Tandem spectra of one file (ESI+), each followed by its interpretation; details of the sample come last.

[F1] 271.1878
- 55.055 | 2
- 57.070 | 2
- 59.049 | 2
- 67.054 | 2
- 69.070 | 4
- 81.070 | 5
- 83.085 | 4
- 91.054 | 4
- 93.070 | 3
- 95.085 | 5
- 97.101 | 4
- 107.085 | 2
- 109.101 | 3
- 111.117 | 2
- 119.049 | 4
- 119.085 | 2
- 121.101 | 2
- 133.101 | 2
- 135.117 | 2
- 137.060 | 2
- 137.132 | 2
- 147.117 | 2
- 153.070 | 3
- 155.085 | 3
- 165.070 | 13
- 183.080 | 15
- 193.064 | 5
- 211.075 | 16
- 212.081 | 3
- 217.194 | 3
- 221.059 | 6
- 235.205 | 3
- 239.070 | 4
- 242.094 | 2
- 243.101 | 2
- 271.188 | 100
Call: Ion formula C13H28NaO4+; adduct and structure open. This ion alone may not settle the call. Observed at 4.9 min.

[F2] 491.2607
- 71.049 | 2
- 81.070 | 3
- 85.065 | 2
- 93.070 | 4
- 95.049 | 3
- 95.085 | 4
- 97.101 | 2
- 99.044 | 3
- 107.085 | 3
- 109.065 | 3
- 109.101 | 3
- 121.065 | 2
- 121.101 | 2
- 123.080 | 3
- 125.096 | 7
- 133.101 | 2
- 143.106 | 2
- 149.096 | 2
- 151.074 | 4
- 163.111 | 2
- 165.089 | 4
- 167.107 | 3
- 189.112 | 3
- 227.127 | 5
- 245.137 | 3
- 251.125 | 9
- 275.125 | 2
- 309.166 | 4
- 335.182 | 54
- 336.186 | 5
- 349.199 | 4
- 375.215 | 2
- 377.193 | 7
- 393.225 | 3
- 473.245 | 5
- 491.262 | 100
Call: C25H40NaO8+; most likely C25H40O8 as [M+Na]+. No structure assigned. A better scan would help confirm this. Estimated probability 0.72. Observed at 4.9 min.
Peaks: 491.262 C25H40NaO8+ precursor; 393.225 C20H34NaO6+ loss of C5H6O2; 377.193 C19H30NaO6+; 349.199 C18H30NaO5+; 335.182 C17H28NaO5+; 309.166 C15H26NaO5+; 251.125 C12H20NaO4+; 245.137 C12H21O5+; 227.127 C12H19O4+; 189.112 C9H17O4+; 167.107 C10H15O2+; 151.074 C7H12NaO2+; 149.096 C10H13O+; 143.106 C8H15O2+; 125.096 C8H13O+; 123.080 C8H11O+; 121.101 C9H13+; 109.101 C8H13+; 109.065 C7H9O+; 107.085 C8H11+; 99.044 C5H7O2+; 95.085 C7H11+; 95.049 C6H7O+; 93.070 C7H9+; 85.065 C5H9O+; 81.070 C6H9+; 71.049 C4H7O+

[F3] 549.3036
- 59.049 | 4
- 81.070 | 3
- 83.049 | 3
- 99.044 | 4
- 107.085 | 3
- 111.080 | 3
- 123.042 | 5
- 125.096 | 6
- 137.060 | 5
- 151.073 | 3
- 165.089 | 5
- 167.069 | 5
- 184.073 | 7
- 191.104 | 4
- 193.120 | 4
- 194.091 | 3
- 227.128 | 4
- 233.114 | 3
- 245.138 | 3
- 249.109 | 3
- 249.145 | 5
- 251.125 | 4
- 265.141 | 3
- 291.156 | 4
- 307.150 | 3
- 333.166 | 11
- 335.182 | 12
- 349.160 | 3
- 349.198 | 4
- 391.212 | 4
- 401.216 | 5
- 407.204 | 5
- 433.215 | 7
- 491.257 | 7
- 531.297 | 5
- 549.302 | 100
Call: Small ions: 137.060 C8H9O2+, 125.096 C8H13O+, 111.080 C7H11O+, 107.085 C8H11+, 99.044 C5H7O2+, 83.049 C5H7O+, 81.070 C6H9+, 59.049 C3H7O+. Formula candidates: C29H42N4NaO5+ 0.09. Observed at 4.9 min.

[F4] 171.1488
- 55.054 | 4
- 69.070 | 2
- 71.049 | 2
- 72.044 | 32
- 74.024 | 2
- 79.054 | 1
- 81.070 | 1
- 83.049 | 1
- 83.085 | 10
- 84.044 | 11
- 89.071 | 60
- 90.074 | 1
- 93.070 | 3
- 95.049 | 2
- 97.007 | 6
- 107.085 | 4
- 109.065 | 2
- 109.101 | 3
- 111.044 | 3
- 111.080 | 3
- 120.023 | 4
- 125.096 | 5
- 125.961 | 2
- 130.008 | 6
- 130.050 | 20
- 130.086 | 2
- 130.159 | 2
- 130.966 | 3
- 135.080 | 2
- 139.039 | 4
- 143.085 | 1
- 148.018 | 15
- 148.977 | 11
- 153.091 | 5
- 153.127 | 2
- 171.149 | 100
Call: C9H19N2O+; most likely C9H18N2O as [M+H]+. No structure assigned. Estimated probability 0.90. Observed at 4.9 min.
Peaks: 171.149 C9H19N2O+ precursor; 125.096 C8H13O+ loss of CH6N2; 111.080 C7H11O+ loss of C2H8N2; 109.101 C8H13+ loss of CH6N2O; 107.085 C8H11+ loss of CH8N2O; 93.070 C7H9+ loss of C2H10N2O; 89.071 C3H9N2O+ loss of C6H10; 84.044 C4H6NO+ loss of C5H13N; 83.085 C6H11+ loss of C3H8N2O; 72.044 C3H6NO+ loss of C6H13N; 69.070 C5H9+; 55.054 C4H7+
Candidates for C9H18N2O [M+H]+, with the chance of each: 3-Cyclohexyl-1,1-dimethylurea, CN(C)C(=O)NC1CCCCC1, p=14%; something else, p=86%

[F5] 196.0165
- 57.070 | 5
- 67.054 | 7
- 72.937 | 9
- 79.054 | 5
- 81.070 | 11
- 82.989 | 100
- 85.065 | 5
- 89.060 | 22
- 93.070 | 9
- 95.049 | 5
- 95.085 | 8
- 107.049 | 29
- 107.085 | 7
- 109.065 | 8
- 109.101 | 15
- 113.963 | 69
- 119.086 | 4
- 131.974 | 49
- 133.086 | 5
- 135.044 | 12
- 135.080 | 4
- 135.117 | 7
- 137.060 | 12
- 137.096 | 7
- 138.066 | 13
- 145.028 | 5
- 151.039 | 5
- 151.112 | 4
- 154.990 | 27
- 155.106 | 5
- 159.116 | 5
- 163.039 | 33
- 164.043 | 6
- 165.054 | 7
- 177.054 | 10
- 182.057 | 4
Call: Reads as iron adduct ion (FeC6H10N3O+). A better scan would help confirm this. Estimated probability 0.72. Observed at 4.9 min.

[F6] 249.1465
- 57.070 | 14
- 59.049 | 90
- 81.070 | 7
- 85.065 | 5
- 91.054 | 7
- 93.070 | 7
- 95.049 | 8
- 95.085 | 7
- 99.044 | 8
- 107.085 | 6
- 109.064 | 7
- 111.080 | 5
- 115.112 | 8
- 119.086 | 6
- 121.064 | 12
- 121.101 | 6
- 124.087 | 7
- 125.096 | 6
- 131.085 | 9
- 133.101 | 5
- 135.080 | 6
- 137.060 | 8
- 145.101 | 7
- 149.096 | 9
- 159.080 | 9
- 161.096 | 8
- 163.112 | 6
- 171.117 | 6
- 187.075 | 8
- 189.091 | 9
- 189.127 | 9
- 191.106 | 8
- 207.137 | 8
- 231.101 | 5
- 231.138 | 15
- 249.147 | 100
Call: Small ions: 171.117 C13H15+, 163.112 C11H15O+, 149.096 C10H13O+, 145.101 C11H13+, 137.060 C8H9O2+, 133.101 C10H13+, 131.085 C10H11+, 125.096 C8H13O+, 124.087 C6H10N3+, 121.101 C9H13+, 121.064 C8H9O+, 115.112 C7H15O+, 111.080 C7H11O+, 109.064 C7H9O+, 107.085 C8H11+, 99.044 C5H7O2+, 95.085 C7H11+, 95.049 C6H7O+, 93.070 C7H9+, 91.054 C7H7+, 85.065 C5H9O+, 81.070 C6H9+, 59.049 C3H7O+, 57.070 C4H9+. Observed at 5.0 min.

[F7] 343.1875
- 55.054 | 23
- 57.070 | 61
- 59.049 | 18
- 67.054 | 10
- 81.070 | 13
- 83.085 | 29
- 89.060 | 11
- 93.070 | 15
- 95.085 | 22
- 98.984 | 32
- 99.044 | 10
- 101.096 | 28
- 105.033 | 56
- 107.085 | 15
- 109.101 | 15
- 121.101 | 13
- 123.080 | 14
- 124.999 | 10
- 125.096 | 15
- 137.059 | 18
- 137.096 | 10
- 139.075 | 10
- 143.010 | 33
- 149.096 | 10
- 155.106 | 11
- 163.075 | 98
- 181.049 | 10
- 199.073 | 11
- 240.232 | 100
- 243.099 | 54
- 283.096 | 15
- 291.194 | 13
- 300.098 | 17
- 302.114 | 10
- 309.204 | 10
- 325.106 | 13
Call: Ion formula C14H32O7P+; adduct and structure open. A better scan would help confirm this. Estimated probability 0.94. Observed at 5.0 min.
Peaks: 243.099 C8H20O6P+; 199.073 C6H16O5P+; 163.075 C10H11O2+; 155.106 C9H15O2+; 149.096 C10H13O+; 143.010 C2H8O5P+; 139.075 C8H11O2+; 137.096 C9H13O+; 137.059 C8H9O2+; 125.096 C8H13O+; 124.999 C2H6O4P+; 123.080 C8H11O+; 121.101 C9H13+; 109.101 C8H13+; 107.085 C8H11+; 105.033 C7H5O+; 101.096 C6H13O+; 99.044 C5H7O2+; 98.984 H4O4P+; 95.085 C7H11+; 93.070 C7H9+; 89.060 C4H9O2+; 83.085 C6H11+; 81.070 C6H9+; 67.054 C5H7+; 59.049 C3H7O+; 57.070 C4H9+; 55.054 C4H7+

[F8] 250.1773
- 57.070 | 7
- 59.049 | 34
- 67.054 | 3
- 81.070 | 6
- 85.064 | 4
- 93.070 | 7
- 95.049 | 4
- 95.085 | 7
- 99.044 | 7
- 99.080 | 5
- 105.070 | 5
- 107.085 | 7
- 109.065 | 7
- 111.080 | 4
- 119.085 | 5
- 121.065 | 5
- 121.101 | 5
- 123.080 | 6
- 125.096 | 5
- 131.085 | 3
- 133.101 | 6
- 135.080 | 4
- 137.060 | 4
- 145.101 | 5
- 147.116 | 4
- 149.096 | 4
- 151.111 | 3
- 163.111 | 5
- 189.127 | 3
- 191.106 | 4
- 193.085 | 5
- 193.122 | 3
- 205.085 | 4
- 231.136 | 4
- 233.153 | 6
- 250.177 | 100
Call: Ion formula probably C13H25NNaO2+. This ion alone may not settle the call. Estimated probability 0.62. Observed at 5.0 min.
Peaks: 250.177 C13H25NNaO2+ precursor; 163.111 C11H15O+ loss of C2H10NNaO; 151.111 C10H15O+ loss of C3H10NNaO; 149.096 C10H13O+; 147.116 C11H15+; 145.101 C11H13+; 135.080 C9H11O+; 133.101 C10H13+; 131.085 C10H11+; 125.096 C8H13O+; 123.080 C8H11O+; 121.101 C9H13+; 121.065 C8H9O+; 119.085 C9H11+; 111.080 C7H11O+; 109.065 C7H9O+; 107.085 C8H11+; 105.070 C8H9+; 99.080 C6H11O+; 99.044 C5H7O2+; 95.085 C7H11+; 95.049 C6H7O+; 93.070 C7H9+; 85.064 C5H9O+; 81.070 C6H9+; 67.054 C5H7+; 59.049 C3H7O+; 57.070 C4H9+

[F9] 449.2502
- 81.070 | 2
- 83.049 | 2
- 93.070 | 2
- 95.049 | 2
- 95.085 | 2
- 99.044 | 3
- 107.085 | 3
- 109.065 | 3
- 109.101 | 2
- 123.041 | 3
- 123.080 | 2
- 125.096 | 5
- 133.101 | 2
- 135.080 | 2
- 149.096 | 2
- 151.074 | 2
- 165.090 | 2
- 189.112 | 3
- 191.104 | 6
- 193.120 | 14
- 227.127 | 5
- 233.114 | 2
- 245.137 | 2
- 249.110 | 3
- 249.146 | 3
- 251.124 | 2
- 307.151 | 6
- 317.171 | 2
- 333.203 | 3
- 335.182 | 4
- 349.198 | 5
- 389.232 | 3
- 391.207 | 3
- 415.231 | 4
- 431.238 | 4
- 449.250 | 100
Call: C23H38NaO7+; most likely C23H38O7 as [M+Na]+. No structure assigned. Estimated probability 0.76. Observed at 5.0 min.
Peaks: 449.250 C23H38NaO7+ precursor; 391.207 C20H32NaO6+ loss of C3H6O; 389.232 C23H33O5+ loss of H5NaO2; 349.198 C18H30NaO5+; 335.182 C17H28NaO5+; 333.203 C18H30NaO4+; 317.171 C17H26NaO4+; 307.151 C15H24NaO5+; 251.124 C12H20NaO4+; 249.146 C13H22NaO3+; 249.110 C12H18NaO4+; 245.137 C10H22NaO5+; 233.114 C12H18NaO3+; 227.127 C12H19O4+; 193.120 C10H18NaO2+; 191.104 C10H16NaO2+; 189.112 C9H17O4+; 165.090 C10H13O2+; 151.074 C9H11O2+; 149.096 C10H13O+; 135.080 C9H11O+; 133.101 C10H13+; 125.096 C8H13O+; 123.080 C8H11O+; 123.041 C5H8NaO2+; 109.101 C8H13+; 109.065 C7H9O+; 107.085 C8H11+; 99.044 C5H7O2+; 95.085 C7H11+; 95.049 C6H7O+; 93.070 C7H9+; 83.049 C5H7O+; 81.070 C6H9+

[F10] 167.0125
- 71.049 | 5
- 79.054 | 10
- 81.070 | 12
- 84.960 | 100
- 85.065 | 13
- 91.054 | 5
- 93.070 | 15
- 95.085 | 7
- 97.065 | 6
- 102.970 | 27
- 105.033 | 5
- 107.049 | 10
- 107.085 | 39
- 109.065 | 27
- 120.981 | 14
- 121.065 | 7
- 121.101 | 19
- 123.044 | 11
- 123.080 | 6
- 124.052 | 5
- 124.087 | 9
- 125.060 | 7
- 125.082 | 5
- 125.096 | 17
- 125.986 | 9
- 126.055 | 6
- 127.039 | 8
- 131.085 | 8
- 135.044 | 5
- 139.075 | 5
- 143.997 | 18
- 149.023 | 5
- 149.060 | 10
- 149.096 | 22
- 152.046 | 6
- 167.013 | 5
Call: Likely inorganic or metal-containing ion. A better scan would help confirm this. Estimated probability 0.78. Observed at 5.0 min.

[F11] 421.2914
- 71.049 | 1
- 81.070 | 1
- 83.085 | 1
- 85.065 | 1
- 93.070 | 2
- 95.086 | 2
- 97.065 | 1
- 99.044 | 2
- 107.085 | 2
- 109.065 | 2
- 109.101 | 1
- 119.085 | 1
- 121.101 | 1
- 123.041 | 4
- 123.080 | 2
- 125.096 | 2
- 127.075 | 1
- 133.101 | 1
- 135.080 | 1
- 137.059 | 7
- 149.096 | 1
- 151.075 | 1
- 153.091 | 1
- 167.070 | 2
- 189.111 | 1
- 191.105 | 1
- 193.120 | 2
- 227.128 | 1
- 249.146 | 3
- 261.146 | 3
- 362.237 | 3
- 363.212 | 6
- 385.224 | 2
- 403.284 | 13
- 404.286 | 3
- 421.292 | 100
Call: Small ions: 149.096 C10H13O+, 137.059 C8H9O2+, 135.080 C9H11O+, 133.101 C10H13+, 127.075 C7H11O2+, 125.096 C8H13O+, 123.080 C8H11O+, 121.101 C9H13+, 119.085 C9H11+, 109.101 C8H13+, 109.065 C7H9O+, 107.085 C8H11+, 99.044 C5H7O2+, 97.065 C6H9O+, 95.086 C7H11+, 93.070 C7H9+, 85.065 C5H9O+, 83.085 C6H11+, 81.070 C6H9+, 71.049 C4H7O+. Observed at 5.0 min.

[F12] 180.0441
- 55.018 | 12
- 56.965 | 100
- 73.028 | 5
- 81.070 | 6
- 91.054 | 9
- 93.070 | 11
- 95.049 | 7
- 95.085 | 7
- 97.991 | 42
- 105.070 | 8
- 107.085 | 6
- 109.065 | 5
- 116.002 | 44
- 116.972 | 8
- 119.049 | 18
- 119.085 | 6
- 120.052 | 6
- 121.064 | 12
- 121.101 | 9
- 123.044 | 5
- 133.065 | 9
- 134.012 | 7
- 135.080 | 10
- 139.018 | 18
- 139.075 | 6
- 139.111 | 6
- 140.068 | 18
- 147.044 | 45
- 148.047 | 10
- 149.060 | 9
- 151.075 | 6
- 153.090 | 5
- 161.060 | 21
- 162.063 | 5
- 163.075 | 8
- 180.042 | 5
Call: Small ions: 105.070 C8H9+, 55.018 C3H3O+. Observed at 5.0 min.

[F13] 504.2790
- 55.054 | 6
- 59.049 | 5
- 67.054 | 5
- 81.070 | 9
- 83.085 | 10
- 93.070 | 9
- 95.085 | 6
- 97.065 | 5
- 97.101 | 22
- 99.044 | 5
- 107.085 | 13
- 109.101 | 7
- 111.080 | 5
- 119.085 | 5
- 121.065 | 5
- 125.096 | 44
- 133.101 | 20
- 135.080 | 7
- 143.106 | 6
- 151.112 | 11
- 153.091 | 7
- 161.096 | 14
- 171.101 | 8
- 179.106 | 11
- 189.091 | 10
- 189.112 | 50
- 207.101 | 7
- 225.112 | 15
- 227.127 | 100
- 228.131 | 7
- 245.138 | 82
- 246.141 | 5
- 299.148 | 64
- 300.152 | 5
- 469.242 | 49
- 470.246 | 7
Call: Ion formula probably C24H42NO10+. Observed at 5.0 min.
Peaks: 469.242 C24H37O9+ loss of H2O + NH3; 299.148 C15H23O6+; 245.138 C12H21O5+; 227.127 C12H19O4+; 225.112 C12H17O4+; 207.101 C12H15O3+; 189.112 C9H17O4+; 189.091 C12H13O2+; 179.106 C11H15O2+; 171.101 C9H15O3+; 161.096 C11H13O+; 153.091 C9H13O2+; 151.112 C10H15O+; 143.106 C8H15O2+; 135.080 C9H11O+; 133.101 C10H13+; 125.096 C8H13O+; 121.065 C8H9O+; 119.085 C9H11+; 111.080 C7H11O+; 109.101 C8H13+; 107.085 C8H11+; 99.044 C5H7O2+; 97.101 C7H13+; 97.065 C6H9O+; 95.085 C7H11+; 93.070 C7H9+; 83.085 C6H11+; 81.070 C6H9+; 67.054 C5H7+; 59.049 C3H7O+; 55.054 C4H7+

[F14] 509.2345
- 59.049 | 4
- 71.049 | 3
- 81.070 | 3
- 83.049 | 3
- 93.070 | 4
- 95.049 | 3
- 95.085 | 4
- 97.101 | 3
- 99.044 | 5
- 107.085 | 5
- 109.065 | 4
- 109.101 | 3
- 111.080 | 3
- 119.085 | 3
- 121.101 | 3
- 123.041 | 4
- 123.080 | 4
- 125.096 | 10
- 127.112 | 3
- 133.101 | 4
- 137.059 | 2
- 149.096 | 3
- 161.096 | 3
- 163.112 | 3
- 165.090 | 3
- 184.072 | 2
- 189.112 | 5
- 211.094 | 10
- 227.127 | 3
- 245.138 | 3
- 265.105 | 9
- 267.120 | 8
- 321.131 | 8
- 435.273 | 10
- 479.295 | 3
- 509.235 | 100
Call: Ion formula probably C24H38NaO10+. Observed at 5.0 min.
Peaks: 509.235 C24H38NaO10+ precursor; 321.131 C15H22NaO6+; 267.120 C12H20NaO5+; 265.105 C12H18NaO5+; 245.138 C12H21O5+; 227.127 C12H19O4+; 211.094 C9H16NaO4+; 189.112 C9H17O4+; 184.072 C9H12O4+•; 165.090 C10H13O2+; 163.112 C11H15O+; 161.096 C11H13O+; 149.096 C10H13O+; 137.059 C8H9O2+; 133.101 C10H13+; 127.112 C8H15O+; 125.096 C8H13O+; 123.080 C8H11O+; 123.041 C5H8NaO2+; 121.101 C9H13+; 119.085 C9H11+; 111.080 C7H11O+; 109.101 C8H13+; 109.065 C7H9O+; 107.085 C8H11+; 99.044 C5H7O2+; 97.101 C7H13+; 95.085 C7H11+; 95.049 C6H7O+; 93.070 C7H9+; 83.049 C5H7O+; 81.070 C6H9+; 71.049 C4H7O+; 59.049 C3H7O+

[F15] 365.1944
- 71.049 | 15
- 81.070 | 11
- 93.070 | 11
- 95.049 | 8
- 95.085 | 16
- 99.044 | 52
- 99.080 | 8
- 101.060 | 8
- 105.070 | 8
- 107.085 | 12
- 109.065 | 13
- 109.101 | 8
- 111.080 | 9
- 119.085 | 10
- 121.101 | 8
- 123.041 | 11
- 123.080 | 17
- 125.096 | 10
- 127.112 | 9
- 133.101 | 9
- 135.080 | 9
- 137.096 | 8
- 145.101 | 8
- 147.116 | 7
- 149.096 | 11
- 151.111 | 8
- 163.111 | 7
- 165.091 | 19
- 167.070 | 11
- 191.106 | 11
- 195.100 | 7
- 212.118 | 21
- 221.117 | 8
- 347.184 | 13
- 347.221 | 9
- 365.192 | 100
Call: Mass differences fit H2O to 347.184. Small ions: 163.111 C11H15O+, 149.096 C10H13O+, 147.116 C11H15+, 145.101 C11H13+, 137.096 C9H13O+, 135.080 C9H11O+, 133.101 C10H13+, 127.112 C8H15O+, 125.096 C8H13O+, 123.080 C8H11O+, 121.101 C9H13+, 119.085 C9H11+, 111.080 C7H11O+, 109.101 C8H13+, 109.065 C7H9O+, 107.085 C8H11+, 105.070 C8H9+, 101.060 C5H9O2+, 99.080 C6H11O+, 99.044 C5H7O2+, 95.085 C7H11+, 95.049 C6H7O+, 93.070 C7H9+, 81.070 C6H9+, 71.049 C4H7O+. Observed at 5.0 min.

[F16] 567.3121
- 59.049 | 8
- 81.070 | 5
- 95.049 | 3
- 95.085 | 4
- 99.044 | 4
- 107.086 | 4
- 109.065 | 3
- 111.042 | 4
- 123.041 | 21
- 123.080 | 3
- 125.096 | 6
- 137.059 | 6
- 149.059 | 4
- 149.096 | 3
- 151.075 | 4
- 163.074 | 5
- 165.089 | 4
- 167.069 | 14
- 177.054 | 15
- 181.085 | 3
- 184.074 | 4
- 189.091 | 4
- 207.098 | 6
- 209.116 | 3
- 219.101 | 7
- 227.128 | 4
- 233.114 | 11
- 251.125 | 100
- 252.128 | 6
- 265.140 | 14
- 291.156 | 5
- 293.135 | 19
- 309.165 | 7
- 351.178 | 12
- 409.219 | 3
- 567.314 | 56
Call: Ion formula probably C28H48NaO10+. This spectrum alone may not be enough to confirm it. Estimated probability 0.54. Observed at 5.0 min.
Peaks: 567.314 C28H48NaO10+ precursor; 351.178 C17H28NaO6+; 293.135 C14H22NaO5+; 291.156 C15H24NaO4+; 265.140 C13H22NaO4+; 251.125 C12H20NaO4+; 233.114 C12H18NaO3+; 219.101 C13H15O3+; 207.098 C10H16NaO3+; 177.054 C10H9O3+; 165.089 C8H14NaO2+; 163.074 C8H12NaO2+; 151.075 C9H11O2+; 137.059 C8H9O2+; 125.096 C8H13O+; 123.041 C5H8NaO2+; 99.044 C5H7O2+; 95.085 C7H11+; 81.070 C6H9+; 59.049 C3H7O+

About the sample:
Source given for the study: built environment
Acquired on: Q Exactive
Study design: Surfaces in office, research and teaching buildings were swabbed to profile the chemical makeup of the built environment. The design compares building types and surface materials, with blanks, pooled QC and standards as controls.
Method: C18 positive ESI Q Exactive Plus
Setting: office building
Surface location: floor_by_exit
Material: cloth surface swab
Extract: 50% ethanol
Dataset: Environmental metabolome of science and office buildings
Keywords: built environment
Repository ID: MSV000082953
